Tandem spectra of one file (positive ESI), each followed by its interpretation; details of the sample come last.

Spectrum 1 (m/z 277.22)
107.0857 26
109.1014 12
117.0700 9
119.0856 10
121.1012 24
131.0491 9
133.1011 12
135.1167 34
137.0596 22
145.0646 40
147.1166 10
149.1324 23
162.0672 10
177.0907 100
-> Not annotated. Eluted at 4.1 min.

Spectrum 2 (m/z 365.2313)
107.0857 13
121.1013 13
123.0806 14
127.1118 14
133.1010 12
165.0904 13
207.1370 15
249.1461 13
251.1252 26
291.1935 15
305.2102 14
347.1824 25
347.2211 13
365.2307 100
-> Small ions: 133.1010 C10H13+, 127.1118 C8H15O+, 123.0806 C8H11O+, 107.0857 C8H11+. Eluted at 4.3 min.

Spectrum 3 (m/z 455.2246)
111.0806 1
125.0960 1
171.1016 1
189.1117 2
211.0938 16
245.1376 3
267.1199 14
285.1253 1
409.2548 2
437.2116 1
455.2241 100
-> Small ions: 171.1016 C9H15O3+, 125.0960 C8H13O+. Eluted at 3.9 min.

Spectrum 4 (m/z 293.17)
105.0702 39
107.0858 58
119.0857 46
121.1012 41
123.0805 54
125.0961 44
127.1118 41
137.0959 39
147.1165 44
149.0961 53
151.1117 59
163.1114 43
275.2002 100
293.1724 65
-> Small ions: 151.1117 C10H15O+, 149.0961 C10H13O+, 137.0959 C9H13O+, 127.1118 C8H15O+, 125.0961 C8H13O+, 123.0805 C8H11O+, 119.0857 C9H11+, 107.0858 C8H11+, 105.0702 C8H9+. Eluted at 3.9 min.

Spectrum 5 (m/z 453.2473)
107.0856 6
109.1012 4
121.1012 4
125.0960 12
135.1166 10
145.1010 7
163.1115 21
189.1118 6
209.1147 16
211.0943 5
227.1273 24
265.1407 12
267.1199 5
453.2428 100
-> Possibly a dimer of the ion at 227.1273. Small ions: 163.1115 C11H15O+, 145.1010 C11H13+, 135.1166 C10H15+, 125.0960 C8H13O+, 109.1012 C8H13+, 107.0856 C8H11+. Eluted at 4.3 min.

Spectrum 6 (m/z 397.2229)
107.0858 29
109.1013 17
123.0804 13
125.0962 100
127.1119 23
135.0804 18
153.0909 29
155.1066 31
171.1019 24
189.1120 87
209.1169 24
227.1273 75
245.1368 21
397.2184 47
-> Small ions: 171.1019 C9H15O3+, 155.1066 C9H15O2+, 135.0804 C9H11O+, 127.1119 C8H15O+, 125.0962 C8H13O+, 123.0804 C8H11O+, 109.1013 C8H13+, 107.0858 C8H11+. Eluted at 3.9 min.

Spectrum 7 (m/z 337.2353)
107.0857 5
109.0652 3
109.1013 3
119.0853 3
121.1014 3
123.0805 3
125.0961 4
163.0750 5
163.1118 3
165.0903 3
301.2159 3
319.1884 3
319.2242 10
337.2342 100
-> Small ions: 125.0961 C8H13O+, 123.0805 C8H11O+, 119.0853 C9H11+, 109.1013 C8H13+, 109.0652 C7H9O+, 107.0857 C8H11+. Eluted at 4.4 min.

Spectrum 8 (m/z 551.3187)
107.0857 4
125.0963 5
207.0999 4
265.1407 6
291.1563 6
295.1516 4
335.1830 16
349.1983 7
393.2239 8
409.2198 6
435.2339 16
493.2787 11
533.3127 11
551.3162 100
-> Small ions: 125.0963 C8H13O+, 107.0857 C8H11+. Eluted at 3.9 min.

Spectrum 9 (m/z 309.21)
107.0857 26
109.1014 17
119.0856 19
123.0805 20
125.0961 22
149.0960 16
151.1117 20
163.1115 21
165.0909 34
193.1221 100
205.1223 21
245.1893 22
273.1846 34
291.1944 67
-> Small ions: 119.0856 C9H11+, 109.1014 C8H13+, 107.0857 C8H11+. Eluted at 4.1 min.

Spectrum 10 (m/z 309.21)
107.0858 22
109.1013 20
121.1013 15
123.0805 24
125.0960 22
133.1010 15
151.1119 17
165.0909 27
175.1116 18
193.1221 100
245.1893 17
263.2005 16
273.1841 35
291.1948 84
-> Small ions: 133.1010 C10H13+, 109.1013 C8H13+, 107.0858 C8H11+. Eluted at 4.0 min.

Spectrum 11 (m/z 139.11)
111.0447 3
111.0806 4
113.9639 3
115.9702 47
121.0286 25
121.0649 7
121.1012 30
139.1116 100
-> Small ions: 111.0806 C7H11O+. Eluted at 4.1 min.

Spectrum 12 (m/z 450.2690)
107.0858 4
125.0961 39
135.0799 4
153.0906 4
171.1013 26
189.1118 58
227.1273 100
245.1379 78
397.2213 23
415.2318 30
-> Small ions: 125.0961 C8H13O+. Eluted at 3.9 min.

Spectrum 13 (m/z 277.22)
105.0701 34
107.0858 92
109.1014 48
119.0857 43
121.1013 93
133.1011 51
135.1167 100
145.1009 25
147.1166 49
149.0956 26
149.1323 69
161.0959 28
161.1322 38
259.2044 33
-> Not annotated. Eluted at 4.0 min.

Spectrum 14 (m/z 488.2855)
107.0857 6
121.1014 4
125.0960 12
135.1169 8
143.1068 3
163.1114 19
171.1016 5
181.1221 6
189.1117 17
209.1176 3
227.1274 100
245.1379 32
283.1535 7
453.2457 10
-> Small ions: 135.1169 C10H15+, 125.0960 C8H13O+, 107.0857 C8H11+. Eluted at 4.2 min.

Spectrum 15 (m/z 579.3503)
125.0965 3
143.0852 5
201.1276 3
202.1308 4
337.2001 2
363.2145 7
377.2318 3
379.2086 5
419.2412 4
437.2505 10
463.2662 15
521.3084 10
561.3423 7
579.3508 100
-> Small ions: 143.0852 C11H11+, 125.0965 C8H13O+. Eluted at 4.1 min.

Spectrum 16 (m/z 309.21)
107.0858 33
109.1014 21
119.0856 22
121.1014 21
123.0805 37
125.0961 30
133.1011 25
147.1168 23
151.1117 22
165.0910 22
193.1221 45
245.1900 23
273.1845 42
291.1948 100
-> Small ions: 147.1168 C11H15+, 133.1011 C10H13+, 119.0856 C9H11+, 109.1014 C8H13+, 107.0858 C8H11+. Eluted at 3.9 min.

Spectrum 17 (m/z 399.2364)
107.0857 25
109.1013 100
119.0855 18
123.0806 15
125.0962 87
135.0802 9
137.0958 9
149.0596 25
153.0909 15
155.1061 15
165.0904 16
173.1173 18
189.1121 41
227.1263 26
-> Small ions: 173.1173 C9H17O3+, 137.0958 C9H13O+, 135.0802 C9H11O+, 125.0962 C8H13O+, 123.0806 C8H11O+, 119.0855 C9H11+, 109.1013 C8H13+, 107.0857 C8H11+. Eluted at 4.3 min.

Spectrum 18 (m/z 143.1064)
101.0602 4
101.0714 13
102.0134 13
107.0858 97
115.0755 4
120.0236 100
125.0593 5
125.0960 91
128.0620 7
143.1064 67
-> Small ions: 125.0960 C8H13O+, 101.0714 C4H9N2O+. Eluted at 4.1 min.

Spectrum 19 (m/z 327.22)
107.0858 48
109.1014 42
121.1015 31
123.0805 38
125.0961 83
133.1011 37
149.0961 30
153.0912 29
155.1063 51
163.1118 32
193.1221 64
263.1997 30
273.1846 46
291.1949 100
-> Small ions: 163.1118 C11H15O+, 149.0961 C10H13O+, 133.1011 C10H13+, 125.0961 C8H13O+, 123.0805 C8H11O+, 109.1014 C8H13+, 107.0858 C8H11+. Eluted at 4.0 min.

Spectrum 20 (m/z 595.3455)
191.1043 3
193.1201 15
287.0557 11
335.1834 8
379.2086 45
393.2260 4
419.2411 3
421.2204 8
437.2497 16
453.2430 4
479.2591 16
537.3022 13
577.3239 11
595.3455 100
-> Unassigned. Eluted at 4.1 min.

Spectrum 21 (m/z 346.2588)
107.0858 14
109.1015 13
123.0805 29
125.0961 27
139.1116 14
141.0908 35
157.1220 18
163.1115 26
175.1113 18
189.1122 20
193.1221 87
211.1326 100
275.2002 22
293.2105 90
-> Small ions: 157.1220 C9H17O2+, 141.0908 C8H13O2+, 139.1116 C9H15O+, 125.0961 C8H13O+, 123.0805 C8H11O+, 109.1015 C8H13+, 107.0858 C8H11+. Eluted at 4.0 min.

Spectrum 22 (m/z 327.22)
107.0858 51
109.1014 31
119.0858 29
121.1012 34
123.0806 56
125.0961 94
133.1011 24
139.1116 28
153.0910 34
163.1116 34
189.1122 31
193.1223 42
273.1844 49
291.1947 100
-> Small ions: 163.1116 C11H15O+, 139.1116 C9H15O+, 133.1011 C10H13+, 125.0961 C8H13O+, 123.0806 C8H11O+, 119.0858 C9H11+, 109.1014 C8H13+, 107.0858 C8H11+. Eluted at 3.9 min.

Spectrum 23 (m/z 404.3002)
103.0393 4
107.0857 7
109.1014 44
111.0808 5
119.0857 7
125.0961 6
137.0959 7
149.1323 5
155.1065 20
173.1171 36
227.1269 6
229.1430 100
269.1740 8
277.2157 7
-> Small ions: 173.1171 C9H17O3+, 155.1065 C9H15O2+, 137.0959 C9H13O+, 125.0961 C8H13O+, 119.0857 C9H11+, 109.1014 C8H13+, 107.0857 C8H11+. Eluted at 4.4 min.

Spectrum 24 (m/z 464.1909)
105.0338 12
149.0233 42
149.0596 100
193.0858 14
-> Unassigned. Eluted at 4.0 min.

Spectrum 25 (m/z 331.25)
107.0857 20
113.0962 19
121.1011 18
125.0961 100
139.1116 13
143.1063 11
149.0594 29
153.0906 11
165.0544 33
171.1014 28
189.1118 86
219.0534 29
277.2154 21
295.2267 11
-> Small ions: 139.1116 C9H15O+, 125.0961 C8H13O+, 113.0962 C7H13O+, 107.0857 C8H11+. Eluted at 4.3 min.

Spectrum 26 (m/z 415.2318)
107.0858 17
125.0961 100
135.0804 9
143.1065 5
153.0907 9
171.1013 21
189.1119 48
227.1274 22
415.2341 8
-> Small ions: 143.1065 C8H15O2+, 135.0804 C9H11O+, 125.0961 C8H13O+, 107.0858 C8H11+. Eluted at 3.9 min.

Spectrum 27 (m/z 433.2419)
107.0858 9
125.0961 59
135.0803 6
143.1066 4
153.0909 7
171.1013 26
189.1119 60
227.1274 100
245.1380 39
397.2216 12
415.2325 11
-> Reads as magnesium adduct ion (MgC18H39N3O5S+). Eluted at 4.0 min.

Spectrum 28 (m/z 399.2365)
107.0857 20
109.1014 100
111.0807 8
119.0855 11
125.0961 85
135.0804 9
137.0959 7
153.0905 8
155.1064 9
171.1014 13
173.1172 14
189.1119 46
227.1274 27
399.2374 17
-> Small ions: 173.1172 C9H17O3+, 171.1014 C9H15O3+, 155.1064 C9H15O2+, 137.0959 C9H13O+, 135.0804 C9H11O+, 125.0961 C8H13O+, 119.0855 C9H11+, 111.0807 C7H11O+, 109.1014 C8H13+, 107.0857 C8H11+. Eluted at 4.2 min.

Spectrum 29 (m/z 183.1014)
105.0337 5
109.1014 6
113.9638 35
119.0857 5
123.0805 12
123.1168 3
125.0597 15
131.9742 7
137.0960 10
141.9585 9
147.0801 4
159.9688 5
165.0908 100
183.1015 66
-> Small ions: 137.0960 C9H13O+, 125.0597 C7H9O2+, 123.0805 C8H11O+, 119.0857 C9H11+, 109.1014 C8H13+. Eluted at 4.2 min.

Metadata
Listed for the study as a whole: Homo sapiens, Felis catus
Acquired on: qExactive
Method: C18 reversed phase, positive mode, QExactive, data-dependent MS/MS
Extract: 70% methanol swab extract
Study: Fermentation Festival Samples GNPS
Repository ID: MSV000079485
